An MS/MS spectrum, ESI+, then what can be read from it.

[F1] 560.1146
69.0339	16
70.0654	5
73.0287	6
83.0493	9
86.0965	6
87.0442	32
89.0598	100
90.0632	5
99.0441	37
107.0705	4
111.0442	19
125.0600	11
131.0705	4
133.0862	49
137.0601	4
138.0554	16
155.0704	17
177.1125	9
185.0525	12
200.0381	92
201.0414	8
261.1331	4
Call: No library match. No formula scored well. Fragments with one fitting formula: 155.0704 C8H11O3+, 138.0554 C7H8NO2+, 133.0862 C6H13O3+, 125.0600 C7H9O2+, 111.0442 C6H7O2+, 99.0441 C5H7O2+, 89.0598 C4H9O2+, 87.0442 C4H7O2+, 86.0965 C5H12N+, 83.0493 C5H7O+, 73.0287 C3H5O2+, 70.0654 C4H8N+, 69.0339 C4H5O+. RT = 2.6 min
